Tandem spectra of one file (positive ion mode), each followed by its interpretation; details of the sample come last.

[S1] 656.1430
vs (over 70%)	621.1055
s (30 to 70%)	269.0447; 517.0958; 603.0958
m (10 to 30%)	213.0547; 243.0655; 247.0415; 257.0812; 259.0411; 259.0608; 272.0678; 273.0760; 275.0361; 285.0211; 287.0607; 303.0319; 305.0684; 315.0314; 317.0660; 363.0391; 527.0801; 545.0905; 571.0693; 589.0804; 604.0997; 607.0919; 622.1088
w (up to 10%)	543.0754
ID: Best ion formula, uncertain: C31H30NO13S+. Observed at 289 s.
Peak assignments: 621.1055 = C31H25O12S+ (H2O + NH3 lost); 607.0919 = C30H23O12S+ (CH7NO lost); 603.0958 = C31H23O11S+ (2 H2O + NH3 lost); 589.0804 = C30H21O11S+ (CH9NO2 lost); 571.0693 = C30H19O10S+ (CH11NO3 lost); 545.0905 = C29H21O9S+ (C2H9NO4 lost); 543.0754 = C29H19O9S+ (C2H11NO4 lost); 527.0801 = C29H19O8S+ (C2H11NO5 lost); 517.0958 = C28H21O8S+ (C3H9NO5 lost); 363.0391 = C13H15O10S+; 317.0660 = C16H13O7+; 303.0319 = C15H11O5S+; 287.0607 = C8H15O11+; 285.0211 = C15H9O4S+; 273.0760 = C15H13O5+; 272.0678 = C15H12O5+•; 269.0447 = C15H9O5+; 259.0608 = C14H11O5+; 257.0812 = C15H13O4+; 243.0655 = C14H11O4+; 213.0547 = C13H9O3+

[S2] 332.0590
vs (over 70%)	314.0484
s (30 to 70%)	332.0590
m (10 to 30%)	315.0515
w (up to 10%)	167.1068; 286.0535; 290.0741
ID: Best ion formula, uncertain: C16H14NO5S+. Observed at 289 s.
Possible structures for C16H13NO5S [M+H]+ (probability): 0.16 Altenusinoide B, COc1cc(O)c(C(=O)O)c(-c2cc(O)c3ncsc3c2C)c1; 0.10 Altenusinoide A, COc1cc(O)c(C(=O)O)c(-c2c(C)cc(O)c3ncsc23)c1; 0.74 not listed
Peak assignments: 332.0590 = precursor; 314.0484 = C16H12NO4S+ (H2O lost); 286.0535 = C15H12NO3S+ (CH2O2 lost)

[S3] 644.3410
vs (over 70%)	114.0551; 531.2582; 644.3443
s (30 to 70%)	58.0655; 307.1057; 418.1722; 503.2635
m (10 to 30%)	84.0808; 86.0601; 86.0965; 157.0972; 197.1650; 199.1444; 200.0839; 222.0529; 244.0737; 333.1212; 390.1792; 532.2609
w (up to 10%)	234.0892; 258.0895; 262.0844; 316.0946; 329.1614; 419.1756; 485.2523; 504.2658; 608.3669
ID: [M+H]+ of C30H50ClN5O8; a weak lead is [b-MePro] destruxin E chlorohydrin, CCC(C)C1NC(=O)C2C(C)CCN2C(=O)C(CC(O)CCl)OC(=O)CCNC(=O)C(C)N(C)C(=O)C(C(C)C)N(C)C1=O or something close to it. Likely class: Peptidomimetics. Observed at 290 s.
Possible structures for C30H50ClN5O8 [M+H]+ (probability): 0.35 [b-MePro] destruxin E chlorohydrin, CCC(C)C1NC(=O)C2C(C)CCN2C(=O)C(CC(O)CCl)OC(=O)CCNC(=O)C(C)N(C)C(=O)C(C(C)C)N(C)C1=O; 0.65 not listed
Peak assignments: 644.3443 = precursor; 608.3669 = C30H50N5O8+ (HCl lost); 531.2582 = C24H40ClN4O7+ (C6H11NO lost); 503.2635 = C23H40ClN4O6+ (C7H11NO2 lost); 485.2523 = C23H38ClN4O5+ (C7H13NO3 lost); 390.1792 = C17H29ClN3O5+; 333.1212 = C14H22ClN2O5+; 329.1614 = C17H21N4O3+; 316.0946 = C14H19ClNO5+; 307.1057 = C12H20ClN2O5+; 262.0844 = C11H17ClNO4+; 258.0895 = C12H17ClNO3+; 244.0737 = C11H15ClNO3+; 234.0892 = C10H17ClNO3+; 222.0529 = C8H13ClNO4+; 200.0839 = C10H15ClNO+; 199.1444 = C10H19N2O2+; 197.1650 = C11H21N2O+; 157.0972 = C7H13N2O2+; 114.0551 = C5H8NO2+; 86.0965 = C5H12N+; 86.0601 = C4H8NO+; 84.0808 = C5H10N+; 58.0655 = C3H8N+

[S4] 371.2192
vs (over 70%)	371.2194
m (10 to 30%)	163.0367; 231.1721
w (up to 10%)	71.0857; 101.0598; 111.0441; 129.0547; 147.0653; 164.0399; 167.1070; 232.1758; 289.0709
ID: Ion C21H32NaO4+, likely [M+Na]+ of C21H32O4; structure open. Observed at 290 s.
Possible structures for C21H32O4 [M+Na]+ (probability): 0.04 ACTG toxin B, CC(C)=CCC=C(C)C1CCC(C)(O)C1CC1=C(O)CCC(O)C1=O; 0.04 CC(C)=CCCC(C)C1(O)CCC2(C)OC3=C(CC21)C(=O)C(O)CC3; 0.04 Tricycloalternarene I, CC(C)=CCCC(C)(O)C1CCC2(C)OC3=C(CC12)C(=O)C(O)CC3; 0.88 not listed
Peak assignments: 371.2194 = precursor; 231.1721 = C14H24NaO+ (C7H8O3 lost); 167.1070 = C10H15O2+; 163.0367 = C7H8NaO3+; 147.0653 = C6H11O4+; 129.0547 = C6H9O3+; 111.0441 = C6H7O2+; 101.0598 = C5H9O2+; 71.0857 = C5H11+

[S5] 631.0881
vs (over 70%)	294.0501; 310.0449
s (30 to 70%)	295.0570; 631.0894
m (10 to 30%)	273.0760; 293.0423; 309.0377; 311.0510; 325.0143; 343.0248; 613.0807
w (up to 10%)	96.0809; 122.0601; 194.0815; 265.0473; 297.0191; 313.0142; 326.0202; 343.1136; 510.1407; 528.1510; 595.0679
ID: Ion C30H24NaO12S+, likely [M+Na]+ of C30H24O12S; structure open. Observed at 291 s.
Peak assignments: 631.0894 = precursor; 265.0473 = C14H10NaO4+

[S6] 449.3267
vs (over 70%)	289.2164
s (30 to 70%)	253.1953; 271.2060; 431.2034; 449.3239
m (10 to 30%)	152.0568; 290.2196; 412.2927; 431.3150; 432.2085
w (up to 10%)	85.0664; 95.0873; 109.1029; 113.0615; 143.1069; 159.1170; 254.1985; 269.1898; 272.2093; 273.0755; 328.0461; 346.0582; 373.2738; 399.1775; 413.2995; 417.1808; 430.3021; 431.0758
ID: Best ion formula, uncertain: C27H45O5+. A better scan would help confirm this. Observed at 292 s.

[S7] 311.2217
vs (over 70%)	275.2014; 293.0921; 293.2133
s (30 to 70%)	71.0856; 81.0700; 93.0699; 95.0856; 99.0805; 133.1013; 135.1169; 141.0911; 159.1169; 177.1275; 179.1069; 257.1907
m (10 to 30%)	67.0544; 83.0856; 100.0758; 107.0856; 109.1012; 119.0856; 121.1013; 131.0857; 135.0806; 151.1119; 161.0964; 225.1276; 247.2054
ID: The ion is C18H31O4+. Observed at 293 s.
Peak assignments: 275.2014 = C18H27O2+ (2 H2O lost); 257.1907 = C18H25O+ (3 H2O lost); 247.2054 = C17H27O+ (CH2O2 + H2O lost); 179.1069 = C11H15O2+ (C7H16O2 lost); 177.1275 = C12H17O+ (C6H14O3 lost); 161.0964 = C11H13O+ (C7H18O3 lost); 159.1169 = C12H15+ (C6H16O4 lost); 151.1119 = C10H15O+ (C8H16O3 lost); 141.0911 = C8H13O2+ (C10H18O2 lost); 135.1169 = C10H15+ (C8H16O4 lost); 135.0806 = C9H11O+ (C9H20O3 lost); 133.1013 = C10H13+ (C8H18O4 lost); 131.0857 = C10H11+ (C8H20O4 lost); 119.0856 = C9H11+ (C9H20O4 lost); 109.1012 = C8H13+; 107.0856 = C8H11+; 99.0805 = C6H11O+; 95.0856 = C7H11+; 93.0699 = C7H9+; 83.0856 = C6H11+; 81.0700 = C6H9+; 71.0856 = C5H11+; 67.0544 = C5H7+

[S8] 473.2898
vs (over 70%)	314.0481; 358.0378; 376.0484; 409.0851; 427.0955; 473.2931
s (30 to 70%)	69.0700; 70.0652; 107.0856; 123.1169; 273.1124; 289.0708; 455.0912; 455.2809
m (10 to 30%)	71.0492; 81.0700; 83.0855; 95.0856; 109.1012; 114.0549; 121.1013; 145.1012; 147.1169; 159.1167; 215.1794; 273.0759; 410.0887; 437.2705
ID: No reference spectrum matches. No formula scored well. Fragments with one fitting formula: 159.1167 C12H15+, 147.1169 C11H15+, 145.1012 C11H13+, 123.1169 C9H15+, 114.0549 C5H8NO2+, 109.1012 C8H13+, 107.0856 C8H11+, 95.0856 C7H11+, 83.0855 C6H11+, 81.0700 C6H9+, 71.0492 C4H7O+, 70.0652 C4H8N+, 69.0700 C5H9+. Observed at 294 s.

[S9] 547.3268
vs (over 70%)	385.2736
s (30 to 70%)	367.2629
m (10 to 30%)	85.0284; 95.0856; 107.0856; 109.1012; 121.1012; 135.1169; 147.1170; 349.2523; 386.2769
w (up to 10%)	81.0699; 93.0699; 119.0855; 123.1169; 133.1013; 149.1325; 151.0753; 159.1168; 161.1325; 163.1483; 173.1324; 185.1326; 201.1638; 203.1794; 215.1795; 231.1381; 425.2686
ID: Ion C31H47O8+, likely [M+H]+ of C31H46O8; structure open. Observed at 295 s.
Peak assignments: 425.2686 = C27H37O4+ (C4H10O4 lost); 385.2736 = C25H37O3+ (C6H10O5 lost); 367.2629 = C25H35O2+ (C6H12O6 lost); 349.2523 = C25H33O+ (C6H14O7 lost); 231.1381 = C15H19O2+; 215.1795 = C16H23+; 203.1794 = C15H23+; 201.1638 = C15H21+; 185.1326 = C14H17+; 173.1324 = C13H17+; 163.1483 = C12H19+; 161.1325 = C12H17+; 159.1168 = C12H15+; 151.0753 = C9H11O2+; 149.1325 = C11H17+; 147.1170 = C11H15+; 135.1169 = C10H15+; 133.1013 = C10H13+; 123.1169 = C9H15+; 119.0855 = C9H11+; 109.1012 = C8H13+; 107.0856 = C8H11+; 95.0856 = C7H11+; 93.0699 = C7H9+; 85.0284 = C4H5O2+; 81.0699 = C6H9+

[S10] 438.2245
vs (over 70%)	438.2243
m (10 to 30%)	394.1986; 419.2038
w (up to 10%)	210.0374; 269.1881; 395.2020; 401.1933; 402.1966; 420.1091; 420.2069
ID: Ion C24H33NNaO5+, likely [M+Na]+ of C24H33NO5; structure open. Observed at 296 s.

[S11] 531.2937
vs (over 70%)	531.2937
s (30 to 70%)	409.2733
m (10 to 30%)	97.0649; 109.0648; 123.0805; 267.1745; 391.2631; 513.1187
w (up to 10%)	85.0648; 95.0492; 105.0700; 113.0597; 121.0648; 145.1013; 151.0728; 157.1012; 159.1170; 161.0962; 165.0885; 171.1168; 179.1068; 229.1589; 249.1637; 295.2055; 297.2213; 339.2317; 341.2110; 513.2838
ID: Best ion formula, uncertain: C30H43O8+. Observed at 297 s.
Peak assignments: 531.2937 = precursor; 513.2838 = C30H41O7+ (H2O lost); 409.2733 = C27H37O3+ (C3H6O5 lost); 391.2631 = C27H35O2+ (C3H8O6 lost); 341.2110 = C22H29O3+ (C8H14O5 lost); 339.2317 = C23H31O2+ (C7H12O6 lost); 297.2213 = C21H29O+; 295.2055 = C21H27O+; 267.1745 = C19H23O+; 249.1637 = C19H21+; 229.1589 = C16H21O+; 179.1068 = C11H15O2+; 171.1168 = C13H15+; 161.0962 = C11H13O+; 159.1170 = C12H15+; 157.1012 = C12H13+; 145.1013 = C11H13+; 123.0805 = C8H11O+; 121.0648 = C8H9O+; 113.0597 = C6H9O2+; 109.0648 = C7H9O+; 105.0700 = C8H9+; 97.0649 = C6H9O+; 95.0492 = C6H7O+; 85.0648 = C5H9O+

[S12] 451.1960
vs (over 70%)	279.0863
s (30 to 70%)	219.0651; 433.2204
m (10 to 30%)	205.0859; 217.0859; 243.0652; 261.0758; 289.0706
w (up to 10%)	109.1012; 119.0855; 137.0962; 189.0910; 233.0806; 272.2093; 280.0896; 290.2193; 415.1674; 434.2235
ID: Best ion formula, uncertain: C23H31O9+. This ion alone may not settle the call. Observed at 297 s.
Peak assignments: 289.0706 = C15H13O6+ (C8H18O3 lost); 279.0863 = C14H15O6+ (C9H16O3 lost); 261.0758 = C14H13O5+ (C9H18O4 lost); 243.0652 = C14H11O4+; 233.0806 = C13H13O4+; 219.0651 = C12H11O4+; 217.0859 = C13H13O3+; 205.0859 = C12H13O3+; 189.0910 = C12H13O2+; 137.0962 = C9H13O+; 119.0855 = C9H11+; 109.1012 = C8H13+

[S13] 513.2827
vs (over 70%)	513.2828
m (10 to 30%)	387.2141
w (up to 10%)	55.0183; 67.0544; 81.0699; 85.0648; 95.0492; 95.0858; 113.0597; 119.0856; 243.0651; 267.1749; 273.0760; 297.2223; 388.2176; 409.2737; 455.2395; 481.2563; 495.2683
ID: Best ion formula, uncertain: C28H42NaO7+. Observed at 298 s.
Peak assignments: 513.2828 = precursor; 481.2563 = C27H38NaO6+ (CH4O lost); 455.2395 = C25H36NaO6+ (C3H6O lost); 409.2737 = C27H37O3+ (CH5NaO4 lost); 387.2141 = C21H32NaO5+ (C7H10O2 lost); 297.2223 = C21H29O+; 273.0760 = C15H13O5+; 267.1749 = C19H23O+; 243.0651 = C14H11O4+; 119.0856 = C9H11+; 113.0597 = C6H9O2+; 95.0858 = C7H11+; 95.0492 = C6H7O+; 85.0648 = C5H9O+; 81.0699 = C6H9+; 67.0544 = C5H7+; 55.0183 = C3H3O+

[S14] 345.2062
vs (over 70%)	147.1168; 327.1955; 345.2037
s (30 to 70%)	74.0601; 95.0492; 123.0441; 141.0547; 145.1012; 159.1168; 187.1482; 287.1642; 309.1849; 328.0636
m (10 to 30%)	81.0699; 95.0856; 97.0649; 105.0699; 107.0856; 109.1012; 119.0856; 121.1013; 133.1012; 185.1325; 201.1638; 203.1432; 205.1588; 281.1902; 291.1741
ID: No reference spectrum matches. No formula scored well. Mass differences fit H2O to 327.1955, 2 H2O to 309.1849, 3 H2O to 291.1741, CH2O2 + H2O to 281.1902. Fragments with one fitting formula: 159.1168 C12H15+, 147.1168 C11H15+, 145.1012 C11H13+, 141.0547 C7H9O3+, 133.1012 C10H13+, 123.0441 C7H7O2+, 119.0856 C9H11+, 109.1012 C8H13+, 107.0856 C8H11+, 105.0699 C8H9+, 97.0649 C6H9O+, 95.0856 C7H11+, 95.0492 C6H7O+, 81.0699 C6H9+, 74.0601 C3H8NO+. Observed at 298 s.

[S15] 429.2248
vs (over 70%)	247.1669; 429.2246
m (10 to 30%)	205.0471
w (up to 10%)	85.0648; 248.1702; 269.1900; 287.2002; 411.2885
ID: Best ion formula, uncertain: C23H34NaO6+. Observed at 298 s.
Peak assignments: 429.2246 = precursor; 287.2002 = C19H27O2+ (C4H7NaO4 lost); 269.1900 = C19H25O+ (C4H9NaO5 lost); 247.1669 = C14H24NaO2+ (C9H10O4 lost); 205.0471 = C9H10NaO4+; 85.0648 = C5H9O+

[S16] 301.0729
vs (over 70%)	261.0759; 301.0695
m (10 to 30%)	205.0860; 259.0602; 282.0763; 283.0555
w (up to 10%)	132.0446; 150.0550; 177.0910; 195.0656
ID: Likely metal adduct ion. Observed at 298 s.

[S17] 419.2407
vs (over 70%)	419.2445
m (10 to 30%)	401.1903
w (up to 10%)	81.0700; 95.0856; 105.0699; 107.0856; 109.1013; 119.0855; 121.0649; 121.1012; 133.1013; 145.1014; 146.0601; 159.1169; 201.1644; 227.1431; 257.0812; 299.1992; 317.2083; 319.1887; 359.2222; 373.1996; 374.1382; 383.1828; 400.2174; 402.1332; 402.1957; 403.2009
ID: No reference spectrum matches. No formula scored well. Fragments with one fitting formula: 159.1169 C12H15+, 145.1014 C11H13+, 133.1013 C10H13+, 121.0649 C8H9O+, 119.0855 C9H11+, 109.1013 C8H13+, 107.0856 C8H11+, 105.0699 C8H9+, 95.0856 C7H11+, 81.0700 C6H9+. Observed at 299 s.

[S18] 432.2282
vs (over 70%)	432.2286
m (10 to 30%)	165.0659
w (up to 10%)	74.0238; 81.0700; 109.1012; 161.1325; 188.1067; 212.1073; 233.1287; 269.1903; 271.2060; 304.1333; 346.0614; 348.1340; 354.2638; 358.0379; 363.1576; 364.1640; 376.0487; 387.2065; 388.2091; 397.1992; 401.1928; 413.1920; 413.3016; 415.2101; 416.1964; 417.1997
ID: [M+H]+ of C26H29N3O3; probably 6-epi-stephacidin A, CC1(C)C=Cc2c(ccc3c4c([nH]c23)C(C)(C)C2CC35CCCN3C(=O)C2(C4)NC5=O)O1 or a near isomer. Observed at 300 s.
Possible structures for C26H29N3O3 [M+H]+ (probability): 0.20 6-epi-stephacidin A, CC1(C)C=Cc2c(ccc3c4c([nH]c23)C(C)(C)C2CC35CCCN3C(=O)C2(C4)NC5=O)O1; 0.80 not listed
Peak assignments: 432.2286 = precursor; 416.1964 = C25H26N3O3+ (CH4 lost); 387.2065 = C25H27N2O2+ (CH3NO lost); 363.1576 = C21H21N3O3+•; 348.1340 = C20H18N3O3+ (C6H12 lost); 304.1333 = C20H18NO2+ (C6H12N2O lost); 269.1903 = C19H25O+ (C7H5N3O2 lost); 233.1287 = C13H17N2O2+ (C13H13NO lost); 212.1073 = C14H14NO+; 188.1067 = C12H14NO+; 165.0659 = C8H9N2O2+; 161.1325 = C12H17+; 109.1012 = C8H13+; 81.0700 = C6H9+; 74.0238 = C2H4NO2+

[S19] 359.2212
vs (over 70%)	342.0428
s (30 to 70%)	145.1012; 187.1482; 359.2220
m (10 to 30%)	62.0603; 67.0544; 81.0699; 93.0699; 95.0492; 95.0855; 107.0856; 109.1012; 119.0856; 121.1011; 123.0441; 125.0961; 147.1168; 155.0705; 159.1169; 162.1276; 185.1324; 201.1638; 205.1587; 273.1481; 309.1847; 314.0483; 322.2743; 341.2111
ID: The ion is C22H31O4+. Likely class: Prenol lipids. Observed at 301 s.
Peak assignments: 359.2220 = precursor; 341.2111 = C22H29O3+ (H2O lost); 309.1847 = C21H25O2+ (CH6O2 lost); 273.1481 = C17H21O3+ (C5H10O lost); 205.1587 = C14H21O+ (C8H10O3 lost); 201.1638 = C15H21+ (C7H10O4 lost); 187.1482 = C14H19+ (C8H12O4 lost); 185.1324 = C14H17+ (C8H14O4 lost); 159.1169 = C12H15+; 155.0705 = C8H11O3+; 147.1168 = C11H15+; 145.1012 = C11H13+; 125.0961 = C8H13O+; 123.0441 = C7H7O2+; 119.0856 = C9H11+; 109.1012 = C8H13+; 107.0856 = C8H11+; 95.0855 = C7H11+; 95.0492 = C6H7O+; 93.0699 = C7H9+; 81.0699 = C6H9+; 67.0544 = C5H7+

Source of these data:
Organism or sample type: Alternaria
MS platform: Q Exactive
Preparation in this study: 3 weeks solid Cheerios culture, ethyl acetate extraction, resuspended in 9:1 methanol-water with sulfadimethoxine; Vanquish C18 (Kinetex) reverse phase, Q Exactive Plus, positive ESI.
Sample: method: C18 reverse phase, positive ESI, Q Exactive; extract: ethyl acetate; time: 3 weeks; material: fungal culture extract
Dataset: Chemical and Genetic Fungal Diversity
Accession: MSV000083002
